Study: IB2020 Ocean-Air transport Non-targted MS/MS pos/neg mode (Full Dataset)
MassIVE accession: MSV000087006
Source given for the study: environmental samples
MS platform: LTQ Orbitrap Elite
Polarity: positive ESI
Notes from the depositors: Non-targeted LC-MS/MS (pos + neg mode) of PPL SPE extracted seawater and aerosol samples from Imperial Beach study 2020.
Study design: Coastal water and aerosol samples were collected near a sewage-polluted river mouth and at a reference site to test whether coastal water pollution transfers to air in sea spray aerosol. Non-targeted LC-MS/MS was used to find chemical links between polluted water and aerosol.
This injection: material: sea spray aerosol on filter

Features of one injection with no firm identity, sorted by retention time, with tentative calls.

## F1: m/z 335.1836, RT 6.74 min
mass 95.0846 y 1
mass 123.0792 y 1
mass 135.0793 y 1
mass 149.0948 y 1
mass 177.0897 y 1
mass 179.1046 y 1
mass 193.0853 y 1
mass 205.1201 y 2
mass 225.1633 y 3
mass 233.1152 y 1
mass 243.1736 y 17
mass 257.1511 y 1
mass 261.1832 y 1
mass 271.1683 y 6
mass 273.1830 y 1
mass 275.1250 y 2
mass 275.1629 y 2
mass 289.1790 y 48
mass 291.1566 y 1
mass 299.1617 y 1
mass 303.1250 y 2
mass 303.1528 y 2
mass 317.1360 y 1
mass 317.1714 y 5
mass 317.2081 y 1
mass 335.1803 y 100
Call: Losses from the precursor: CH2O2 to 289.1790, CH2O2 + H2O to 271.1683. Tentative formulas, best first: C19H27O5+ (56% of fragment height). If right, neutral C19H26O5, [M+H]+. Assuming C19H27O5+: peaks explained: 289.1790 C18H25O3+, 275.1629 C17H23O3+, 271.1683 C18H23O2+, 243.1736 C17H23O+, 225.1633 C17H21+. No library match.

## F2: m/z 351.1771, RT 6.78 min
mass 123.0798 y 1 ion C8H11O+
mass 149.0968 y 1
mass 151.0744 y 1 ion C9H11O2+
mass 153.0902 y 1 ion C9H13O2+
mass 165.0900 y 1 ion C10H13O2+
mass 179.0677 y 1 ion C8H12NaO3+
mass 179.1049 y 1
mass 193.0828 y 2 ion C9H14NaO3+
mass 195.0992 y 1 ion C9H16NaO3+
mass 209.0787 y 1
mass 219.0994 y 1
mass 221.1160 y 1 ion C13H17O3+
mass 223.0937 y 1 ion C10H16NaO4+
mass 235.1302 y 1 ion C12H20NaO3+
mass 237.1090 y 1 ion C11H18NaO4+
mass 247.1308 y 1
mass 249.1102 y 1 ion C14H17O4+
mass 251.1243 y 1 ion C12H20NaO4+
mass 263.1255 y 1
mass 265.1030 y 1 ion C12H18NaO5+ loss of C5H10O
mass 275.1599 y 1 ion C15H24NaO3+ loss of C2H4O3
mass 277.1409 y 1
mass 287.1999 y 1
mass 291.1208 y 1
mass 291.1562 y 4 ion C15H24NaO4+ loss of C2H4O2
mass 293.1393 y 1
mass 293.1703 y 1 ion C15H26NaO4+ loss of C2H2O2
mass 305.1729 y 2
mass 307.1864 y 1 ion C16H28NaO4+ loss of CO2
mass 315.1937 y 1
mass 319.1142 y 1
mass 319.1510 y 3 ion C16H24NaO5+ loss of CH4O
mass 333.0766 y 1
mass 333.1666 y 4 ion C17H26NaO5+ loss of H2O
mass 333.2033 y 3
mass 351.1761 y 100 ion C17H28NaO6+ precursor
Call: Tentative composition C17H28NaO6+. This scan alone may not settle the call. (p = 0.81)

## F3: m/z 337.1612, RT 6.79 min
mass 99.0801 y 2 ion C6H11O+
mass 127.0749 y 17 ion C7H11O2+
mass 151.0749 y 1 ion C9H11O2+
mass 165.0895 y 2 ion C10H13O2+
mass 165.1275 y 1 ion C11H17O+
mass 181.0854 y 1 ion C10H13O3+
mass 181.1218 y 1 ion C11H17O2+
mass 193.0833 y 1 ion C9H14NaO3+
mass 195.0626 y 2 ion C8H12NaO4+
mass 205.1207 y 2 ion C13H17O2+
mass 207.0997 y 1
mass 209.0766 y 2 ion C9H14NaO4+
mass 212.1173 y 2
mass 223.0931 y 2 ion C10H16NaO4+
mass 231.1369 y 3 ion C15H19O2+
mass 233.1167 y 1 ion C14H17O3+
mass 235.1328 y 1 ion C14H19O3+
mass 237.1111 y 1 ion C13H17O4+
mass 245.1887 y 2
mass 247.1322 y 1 ion C15H19O3+ loss of CH7NaO3
mass 249.1464 y 1
mass 259.1334 y 1
mass 263.1259 y 1 ion C15H19O4+ loss of CH7NaO2
mass 273.1839 y 4
mass 277.1406 y 3 ion C14H22NaO4+ loss of C2H4O2
mass 277.1797 y 1
mass 291.1591 y 1
mass 291.1958 y 3
mass 301.1788 y 3
mass 305.1369 y 2
mass 305.1734 y 1
mass 309.1152 y 1
mass 309.2068 y 1
mass 319.1538 y 2
mass 319.1907 y 6
mass 337.1622 y 100 ion C16H26NaO6+ precursor
Call: Tentative composition C16H26NaO6+. This scan alone may not settle the call. (p = 0.77)

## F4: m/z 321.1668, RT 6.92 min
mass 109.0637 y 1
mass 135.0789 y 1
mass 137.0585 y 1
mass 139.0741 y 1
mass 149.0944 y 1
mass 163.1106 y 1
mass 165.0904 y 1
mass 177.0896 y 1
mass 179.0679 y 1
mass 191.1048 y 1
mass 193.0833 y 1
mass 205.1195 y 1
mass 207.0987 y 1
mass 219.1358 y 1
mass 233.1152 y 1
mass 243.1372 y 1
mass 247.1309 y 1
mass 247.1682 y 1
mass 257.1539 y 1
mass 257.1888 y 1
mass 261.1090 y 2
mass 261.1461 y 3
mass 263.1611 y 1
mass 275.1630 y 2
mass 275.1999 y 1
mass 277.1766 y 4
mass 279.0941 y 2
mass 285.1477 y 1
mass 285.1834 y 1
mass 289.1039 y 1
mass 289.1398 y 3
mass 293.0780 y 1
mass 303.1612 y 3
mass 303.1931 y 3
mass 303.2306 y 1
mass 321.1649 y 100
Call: Likely formula C16H26O5 ([M+Na]+, ion C16H26NaO5+).

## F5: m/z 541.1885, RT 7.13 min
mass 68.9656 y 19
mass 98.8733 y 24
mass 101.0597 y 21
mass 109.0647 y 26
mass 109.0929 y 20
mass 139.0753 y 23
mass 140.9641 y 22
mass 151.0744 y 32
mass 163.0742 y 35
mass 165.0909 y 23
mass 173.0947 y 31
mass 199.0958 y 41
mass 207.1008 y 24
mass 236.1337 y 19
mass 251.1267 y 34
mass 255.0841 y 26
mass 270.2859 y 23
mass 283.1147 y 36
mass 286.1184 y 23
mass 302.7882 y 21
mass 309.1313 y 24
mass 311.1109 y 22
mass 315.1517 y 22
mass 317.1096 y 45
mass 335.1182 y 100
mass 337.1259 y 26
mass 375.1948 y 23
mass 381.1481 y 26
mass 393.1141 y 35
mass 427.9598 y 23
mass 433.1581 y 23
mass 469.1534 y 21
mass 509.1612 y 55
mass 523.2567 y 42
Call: Losses from the precursor: CH4O to 509.1612. Small ions: 139.0753 C8H11O2+, 109.0647 C7H9O+, 101.0597 C5H9O2+. No confident formula. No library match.

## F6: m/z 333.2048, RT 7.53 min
mass 107.0850 y 2 ion C8H11+
mass 109.1009 y 2 ion C8H13+
mass 121.1008 y 2 ion C9H13+
mass 135.0802 y 2 ion C9H11O+
mass 145.1003 y 2 ion C11H13+
mass 147.0796 y 2 ion C10H11O+
mass 159.1164 y 5 ion C12H15+
mass 173.1319 y 13 ion C13H17+
mass 177.0906 y 2 ion C11H13O2+
mass 185.1315 y 2 ion C14H17+
mass 191.1047 y 2
mass 199.1475 y 3 ion C15H19+
mass 201.1272 y 2 ion C14H17O+
mass 201.1628 y 2 ion C15H21+
mass 203.1058 y 4 ion C13H15O2+
mass 205.1215 y 2 ion C13H17O2+
mass 217.1216 y 3 ion C14H17O2+
mass 219.1365 y 2 ion C14H19O2+
mass 231.1358 y 3
mass 241.1941 y 7 ion C18H25+ loss of C2H4O4
mass 243.2100 y 7 ion C18H27+ loss of C2H2O4
mass 259.1320 y 2 ion C16H19O3+ loss of C4H10O
mass 259.2047 y 5 ion C18H27O+ loss of C2H2O3
mass 269.1893 y 8 ion C19H25O+ loss of CH2O2 + H2O
mass 273.1470 y 3 ion C17H21O3+ loss of C3H8O
mass 273.1832 y 2 ion C18H25O2+ loss of C2H4O2
mass 277.1434 y 2
mass 287.1650 y 2
mass 287.1993 y 12 ion C19H27O2+ loss of CH2O2
mass 297.1855 y 3
mass 301.1422 y 2
mass 303.1576 y 2 ion C18H23O4+ loss of C2H6
mass 315.1590 y 3
mass 315.1956 y 14
mass 315.2315 y 2
mass 333.2043 y 100 ion C20H29O4+ precursor
Call: Likely formula C20H28O4 ([M+H]+, ion C20H29O4+). (p = 0.94)

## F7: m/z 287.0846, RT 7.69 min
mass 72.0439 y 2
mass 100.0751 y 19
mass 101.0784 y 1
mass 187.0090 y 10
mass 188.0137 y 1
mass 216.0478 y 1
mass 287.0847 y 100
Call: Small ions: 100.0751 C5H10NO+, 72.0439 C3H6NO+. No confident formula. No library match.

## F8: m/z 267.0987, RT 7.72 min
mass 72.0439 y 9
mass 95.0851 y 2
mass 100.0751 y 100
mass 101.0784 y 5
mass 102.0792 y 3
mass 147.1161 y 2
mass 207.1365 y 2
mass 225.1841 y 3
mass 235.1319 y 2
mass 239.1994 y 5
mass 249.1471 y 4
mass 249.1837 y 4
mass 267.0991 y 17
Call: Small ions: 100.0751 C5H10NO+, 72.0439 C3H6NO+. No confident formula. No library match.
